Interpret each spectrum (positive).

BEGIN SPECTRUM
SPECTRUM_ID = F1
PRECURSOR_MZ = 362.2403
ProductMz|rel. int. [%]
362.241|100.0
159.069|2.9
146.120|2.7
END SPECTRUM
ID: Likely O=C1CCCCCNC(=O)CCCCCNC(=O)CCCCCN1 (C18H33N3O3, [M+Na]+). Another ion of the same compound would help confirm this. (p = 0.70). RT 206 s.

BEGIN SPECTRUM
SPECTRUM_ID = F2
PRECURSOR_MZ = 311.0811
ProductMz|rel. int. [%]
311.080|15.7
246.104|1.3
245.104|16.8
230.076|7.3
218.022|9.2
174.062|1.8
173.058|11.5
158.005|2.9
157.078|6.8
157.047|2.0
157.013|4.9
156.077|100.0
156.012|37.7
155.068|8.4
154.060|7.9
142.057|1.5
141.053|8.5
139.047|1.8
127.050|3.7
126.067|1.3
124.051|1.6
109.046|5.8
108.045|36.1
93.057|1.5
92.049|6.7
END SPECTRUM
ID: Likely Sulfadimethoxine, COc1cc(NS(=O)(=O)c2ccc(N)cc2)nc(OC)n1 (C12H14N4O4S, [M+H]+). Likely class: Benzene and substituted derivatives. (p = 0.79). RT 283 s.
Structure candidates for C12H14N4O4S [M+H]+, most likely first: Sulfadimethoxine, COc1cc(NS(=O)(=O)c2ccc(N)cc2)nc(OC)n1 0.79; sulphamoprine, COc1cc(OC)nc(NS(=O)(=O)c2ccc(N)cc2)n1 0.09; Sulfadoxine, COc1ncnc(NS(=O)(=O)c2ccc(N)cc2)c1OC 0.05; not listed 0.07
Peak assignments: 311.080: precursor; 245.104: C12H13N4O2+ loss of H2O2S; 156.077: C6H10N3O2+ (*Nc1cc(OC)nc(OC)n1); 156.012: C6H6NO2S+ (*S(=O)(=O)c1ccc(N)cc1); 154.060: C6H8N3O2+ (*Nc1cc(OC)nc(OC)n1); 108.045: C6H6NO+; 92.049: C6H6N+ (*c1ccc(N)cc1)

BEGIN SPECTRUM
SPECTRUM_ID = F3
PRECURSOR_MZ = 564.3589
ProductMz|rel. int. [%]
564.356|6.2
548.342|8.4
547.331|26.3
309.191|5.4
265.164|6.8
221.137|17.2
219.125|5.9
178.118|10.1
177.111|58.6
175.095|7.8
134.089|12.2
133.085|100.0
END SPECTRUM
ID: Likely dodecaethylene glycol, OCCOCCOCCOCCOCCOCCOCCOCCOCCOCCOCCOCCO (C24H50O13, [M+NH4]+). Likely class: Organooxygen compounds. (p = 0.88). RT 233 s.
Structure candidates for C24H50O13 [M+NH4]+, most likely first: dodecaethylene glycol, OCCOCCOCCOCCOCCOCCOCCOCCOCCOCCOCCOCCO 0.88; not listed 0.12
Peak assignments: 564.356: precursor; 547.331: C24H51O13+ loss of NH3; 309.191: C14H29O7+ (*CCOCCOCCOCCOCCOCCOCCO); 265.164: C12H25O6+ (*CCOCCOCCOCCOCCOCCO); 221.137: C10H21O5+ (*CCOCCOCCOCCOCCO); 219.125: C10H19O5+; 175.095: C8H15O4+; 133.085: C6H13O3+ (*CCOCCOCCO)

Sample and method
Species named by the depositors: Homo sapiens
Instrument: maXis
Sample: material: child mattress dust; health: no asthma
Dataset: Mattress Dust
Tags: asthma
Accession: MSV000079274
